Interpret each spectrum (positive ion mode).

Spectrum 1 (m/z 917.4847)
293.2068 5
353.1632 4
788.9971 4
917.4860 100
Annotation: Best ion formula, uncertain: C47H74NaO16+. This scan alone may not settle the call. Observed at 390 s.

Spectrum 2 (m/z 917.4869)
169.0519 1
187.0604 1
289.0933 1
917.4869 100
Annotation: Best ion formula, uncertain: C47H74NaO16+. This scan alone may not settle the call. Estimated probability 0.74. Observed at 393 s.
Peaks: 917.4869: C47H74NaO16+ (precursor); 289.0933: C12H17O8+; 187.0604: C8H11O5+

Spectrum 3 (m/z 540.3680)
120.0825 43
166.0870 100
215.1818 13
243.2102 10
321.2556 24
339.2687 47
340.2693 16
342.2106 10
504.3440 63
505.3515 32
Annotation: Composition C33H50NO5+; not identified further. This scan alone may not settle the call. Observed at 397 s.

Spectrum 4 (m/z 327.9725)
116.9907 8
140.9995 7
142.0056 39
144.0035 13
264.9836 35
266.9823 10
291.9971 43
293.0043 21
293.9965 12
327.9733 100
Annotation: Likely formula C9H5Cl2F6NO ([M+H]+, ion C9H6Cl2F6NO+). Estimated probability 0.89. Observed at 406 s.
Peaks: 327.9733: C9H6Cl2F6NO+ (precursor); 293.0043: C9H6ClF6NO+•; 291.9971: C9H5ClF6NO+ (HCl lost); 142.0056: C6H5ClNO+
Structure candidates for C9H5Cl2F6NO [M+H]+, most likely first: 0.48 2,5-dichloro-4-(1,1,2,3,3,3-hexafluoropropoxy)aniline, Nc1cc(Cl)c(OC(F)(F)C(F)C(F)(F)F)cc1Cl; 0.03 Nc1c(Cl)cc(OC(F)(F)C(F)C(F)(F)F)cc1Cl (in silico); 0.49 other

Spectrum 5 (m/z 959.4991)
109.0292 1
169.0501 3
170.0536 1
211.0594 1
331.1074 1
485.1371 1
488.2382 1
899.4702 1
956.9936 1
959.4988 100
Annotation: Likely formula C49H76O17 ([M+Na]+, ion C49H76NaO17+). Class: Prenol lipids. Another ion of the same compound would help confirm this. Estimated probability 0.82. Observed at 416 s.
Peaks: 959.4988: C49H76NaO17+ (precursor); 488.2382: C25H37NaO8+•; 169.0501: C8H9O4+; 109.0292: C6H5O2+

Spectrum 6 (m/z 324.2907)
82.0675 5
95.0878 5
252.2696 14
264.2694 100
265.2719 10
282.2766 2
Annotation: Likely the lipid Cer 20:1;O2 (C20H39NO3, [M+H-H2O]+). Estimated probability 0.74. Observed at 442 s.
Peaks: 264.2694: C18H34N+ (C2H4O2 lost); 252.2696: C17H34N+ (C3H4O2 lost)

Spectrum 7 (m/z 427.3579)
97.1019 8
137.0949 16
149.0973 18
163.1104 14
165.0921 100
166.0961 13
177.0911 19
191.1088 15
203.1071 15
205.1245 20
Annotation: Best ion formula, uncertain: C29H47O2+. Another ion of the same compound would help confirm this. Estimated probability 0.90. Observed at 512 s.
Peaks: 203.1071: C13H15O2+; 177.0911: C11H13O2+; 165.0921: C10H13O2+; 149.0973: C10H13O+; 97.1019: C7H13+

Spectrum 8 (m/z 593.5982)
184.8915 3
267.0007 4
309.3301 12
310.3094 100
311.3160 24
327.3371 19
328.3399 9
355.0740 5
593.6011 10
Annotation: Best ion formula, uncertain: C38H77N2O2+. This spectrum alone may not be enough to confirm it. Observed at 555 s.

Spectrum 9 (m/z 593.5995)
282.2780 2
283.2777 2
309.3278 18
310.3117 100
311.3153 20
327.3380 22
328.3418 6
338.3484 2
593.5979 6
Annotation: [M+H]+ of C38H76N2O2; probably CCCCCCCCCCCCCCCCCC(=O)NCCNC(=O)CCCCCCCCCCCCCCCCC or a near isomer. Class: Fatty Acyls. Estimated probability 0.75. Observed at 568 s.
Peaks: 593.5979: C38H77N2O2+ (precursor); 327.3380: C20H43N2O+; 310.3117: C20H40NO+; 309.3278: C20H41N2+
Structure candidates for C38H76N2O2 [M+H]+, most likely first: 0.75 CCCCCCCCCCCCCCCCCC(=O)NCCNC(=O)CCCCCCCCCCCCCCCCC; 0.25 other

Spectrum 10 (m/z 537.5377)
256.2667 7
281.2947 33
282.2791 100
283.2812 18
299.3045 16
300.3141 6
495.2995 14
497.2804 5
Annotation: Tentatively N-[2-(hexadecanoylamino)ethyl]hexadecanamide, CCCCCCCCCCCCCCCC(=O)NCCNC(=O)CCCCCCCCCCCCCCC or a related isomer (C34H68N2O2, [M+H]+). Class: Fatty Acyls. Estimated probability 0.67. Observed at 568 s.
Peaks: 282.2791: C18H36NO+; 281.2947: C18H37N2+
Structure candidates for C34H68N2O2 [M+H]+, most likely first: 0.67 N-[2-(hexadecanoylamino)ethyl]hexadecanamide, CCCCCCCCCCCCCCCC(=O)NCCNC(=O)CCCCCCCCCCCCCCC; 0.33 other

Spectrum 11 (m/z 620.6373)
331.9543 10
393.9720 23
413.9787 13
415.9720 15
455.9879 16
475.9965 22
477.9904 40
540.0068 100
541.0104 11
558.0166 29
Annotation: Likely inorganic or metal-containing ion. This scan alone may not settle the call. Estimated probability 0.78. Observed at 585 s.

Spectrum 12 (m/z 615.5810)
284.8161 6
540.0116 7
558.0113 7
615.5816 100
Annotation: Composition C38H76N2NaO2+; not identified further. Another ion of the same compound would help confirm this. Observed at 589 s.

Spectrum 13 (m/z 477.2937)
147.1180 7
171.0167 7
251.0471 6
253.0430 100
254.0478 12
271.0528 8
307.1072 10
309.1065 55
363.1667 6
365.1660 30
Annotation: Ranked ion formulas (unconfirmed): C24H42N2NaO6+ 0.09. Observed at 597 s.

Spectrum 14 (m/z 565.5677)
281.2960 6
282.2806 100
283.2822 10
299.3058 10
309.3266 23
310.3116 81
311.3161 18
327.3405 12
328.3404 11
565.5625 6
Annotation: [M+H]+ of C36H72N2O2; probably N-[2-(hexadecanoylamino)ethyl]octadecanamide, CCCCCCCCCCCCCCCCCC(=O)NCCNC(=O)CCCCCCCCCCCCCCC or a near isomer. Class: Fatty Acyls. Estimated probability 0.73. Observed at 599 s.
Peaks: 565.5625: C36H73N2O2+ (precursor); 310.3116: C20H40NO+; 309.3266: C20H41N2+; 299.3058: C18H39N2O+; 282.2806: C18H36NO+; 281.2960: C18H37N2+
Structure candidates for C36H72N2O2 [M+H]+, most likely first: 0.73 N-[2-(hexadecanoylamino)ethyl]octadecanamide, CCCCCCCCCCCCCCCCCC(=O)NCCNC(=O)CCCCCCCCCCCCCCC; 0.27 other

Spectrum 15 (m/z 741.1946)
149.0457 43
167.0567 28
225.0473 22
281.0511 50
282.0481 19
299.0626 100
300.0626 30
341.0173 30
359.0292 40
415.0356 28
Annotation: By mass alone: 167.0567 C6H7N4O2+. Observed at 609 s.

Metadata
Sample origin: Acinonyx jubatus
MS platform: maXis
This injection: method: C18 positive ESI maXis; treatment: diet change to new meat diet; material: feces; health: healthy; time: Day 10
Data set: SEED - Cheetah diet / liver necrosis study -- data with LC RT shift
